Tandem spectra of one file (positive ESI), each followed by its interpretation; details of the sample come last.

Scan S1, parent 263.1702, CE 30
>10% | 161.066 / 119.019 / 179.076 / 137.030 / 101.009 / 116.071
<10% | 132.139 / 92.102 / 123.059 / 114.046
Unassigned. The spectrum may be mixed. Eluted at 97 s.

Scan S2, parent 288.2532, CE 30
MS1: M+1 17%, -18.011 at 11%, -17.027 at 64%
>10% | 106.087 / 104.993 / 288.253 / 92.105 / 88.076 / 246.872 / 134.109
Best ion formula, uncertain: C16H34NO3+. Eluted at 70 s.

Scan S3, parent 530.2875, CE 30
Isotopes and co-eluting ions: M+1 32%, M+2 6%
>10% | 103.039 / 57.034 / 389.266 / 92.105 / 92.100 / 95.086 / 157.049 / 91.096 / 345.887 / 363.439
Best ion formula, uncertain: C26H45NO8P+. Estimated probability 0.74. Eluted at 97 s.
Annotated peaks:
  103.039 C4H7O3+
  95.086 C7H11+
  57.034 C3H5O+

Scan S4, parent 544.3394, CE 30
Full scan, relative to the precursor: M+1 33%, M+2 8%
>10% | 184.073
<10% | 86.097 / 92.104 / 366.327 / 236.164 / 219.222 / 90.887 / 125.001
A weak lead: LPC 20:4, C28H50NO7P, [M+H]+. Estimated probability 0.52. Eluted at 90 s.
Annotated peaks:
  184.073 C5H15NO4P+
  86.097 C5H12N+

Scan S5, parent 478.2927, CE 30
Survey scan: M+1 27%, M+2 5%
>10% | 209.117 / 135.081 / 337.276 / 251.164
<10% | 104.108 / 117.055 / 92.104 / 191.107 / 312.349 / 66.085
Formula candidates: C23H45NO7P+ (78% of fragment height). The first would be C23H44NO7P as [M+H]+. Assuming C23H45NO7P+: fragments: 337.276 C21H37O3+, 251.164 C15H23O3+, 209.117 C12H17O3+, 191.107 C12H15O2+, 135.081 C9H11O+, 117.055 C5H9O3+, 104.108 C5H14NO+. Neutral losses: C2H8NO4P to 337.276. Eluted at 97 s.

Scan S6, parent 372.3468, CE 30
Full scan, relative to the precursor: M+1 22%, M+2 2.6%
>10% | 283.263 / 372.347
Ion formula C22H46NO3+; adduct and structure open. Eluted at 103 s.

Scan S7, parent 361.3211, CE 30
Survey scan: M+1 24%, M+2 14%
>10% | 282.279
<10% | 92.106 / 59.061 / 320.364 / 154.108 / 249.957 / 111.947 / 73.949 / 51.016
Best ion formula, uncertain: C23H41N2O+. Estimated probability 0.87. Eluted at 101 s.
Annotated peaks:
  282.279 C18H36NO+ (loss of C5H5N)
  59.061 C2H7N2+
Candidates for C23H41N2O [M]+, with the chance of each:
  N-(2-pyridin-1-ium-1-ylethyl)hexadecanamide, CCCCCCCCCCCCCCCC(=O)NCC[n+]1ccccc1: 0.17
  none of these: 0.83

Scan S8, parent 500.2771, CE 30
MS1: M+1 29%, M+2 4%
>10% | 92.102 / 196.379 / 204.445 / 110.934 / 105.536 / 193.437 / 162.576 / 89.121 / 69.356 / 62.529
Best ion formula, uncertain: C28H34N7O2+. Much of the strong signal is not assigned to this ion. Eluted at 84 s.

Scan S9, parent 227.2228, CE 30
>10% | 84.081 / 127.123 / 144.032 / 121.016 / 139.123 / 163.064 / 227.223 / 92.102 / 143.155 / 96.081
Best ion formula, uncertain: C12H27N4+. Estimated probability 0.63. The spectrum may be mixed. Eluted at 91 s.
Annotated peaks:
  227.223 C12H27N4+ (precursor)
  143.155 C8H19N2+ (loss of C4H8N2)
  139.123 C8H15N2+ (loss of C4H12N2)
  127.123 C7H15N2+
  96.081 C6H10N+
  84.081 C5H10N+
Candidates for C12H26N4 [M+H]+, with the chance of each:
  1,5,9,13-tetrazacyclohexadec-13-ene, C1=NCCCNCCCNCCCNCC1: 0.04
  1,4,8,11-tetrazabicyclo[6.6.2]hexadecane, C1CNCCN2CCCNCCN(C1)CC2: 0.04
  1,5,8,12-tetrazabicyclo[10.2.2]hexadecane, C1CNCCNCCCN2CCN(C1)CC2: 0.04
  none of these: 0.88

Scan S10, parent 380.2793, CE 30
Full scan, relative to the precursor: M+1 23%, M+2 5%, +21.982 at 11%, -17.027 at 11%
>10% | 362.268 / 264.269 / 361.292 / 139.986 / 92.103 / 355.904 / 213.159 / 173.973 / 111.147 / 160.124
Best ion formula, uncertain: C22H38NO4+. Much of the strong signal is not assigned to this ion. Eluted at 62 s.

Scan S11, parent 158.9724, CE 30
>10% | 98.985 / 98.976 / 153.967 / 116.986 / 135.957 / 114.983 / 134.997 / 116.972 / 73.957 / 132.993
Reads as inorganic or metal-containing ion. Estimated probability 0.80. The spectrum may be mixed. Eluted at 95 s.

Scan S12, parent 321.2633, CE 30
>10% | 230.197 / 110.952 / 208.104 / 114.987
Ion formula C17H37O5+; adduct and structure open. A better scan would help confirm this. Much of the strong signal is not assigned to this ion. The spectrum may be mixed. Eluted at 69 s.

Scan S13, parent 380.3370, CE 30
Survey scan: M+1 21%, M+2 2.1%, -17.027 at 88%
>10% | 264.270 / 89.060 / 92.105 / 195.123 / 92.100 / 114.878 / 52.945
Best ion formula, uncertain: C20H46NO5+. Estimated probability 0.66. Eluted at 75 s.
Annotated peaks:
  264.270 C18H34N+
  195.123 C8H19O5+

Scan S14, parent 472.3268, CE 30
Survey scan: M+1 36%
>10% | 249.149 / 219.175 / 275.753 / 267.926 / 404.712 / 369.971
Best ion formula, uncertain: C25H46NO7+. Much of the strong signal is not assigned to this ion. Eluted at 59 s.

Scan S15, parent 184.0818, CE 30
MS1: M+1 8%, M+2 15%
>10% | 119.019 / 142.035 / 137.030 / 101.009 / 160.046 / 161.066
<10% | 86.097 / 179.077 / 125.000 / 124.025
Likely magnesium adduct ion: MgC7H14NO3+. Estimated probability 0.67. Eluted at 98 s.

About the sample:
Source: Homo sapiens
Acquired on: Thermo Q Exactive Orbitrap
Study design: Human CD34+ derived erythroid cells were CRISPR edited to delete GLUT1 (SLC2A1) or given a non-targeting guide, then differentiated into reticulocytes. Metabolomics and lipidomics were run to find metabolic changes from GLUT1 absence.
Extract: MeOH:MeCN:H2O (5:3:2)
Method: lipidomics, positive mode
Material: cultured CD34+-derived reticulocytes
Dataset: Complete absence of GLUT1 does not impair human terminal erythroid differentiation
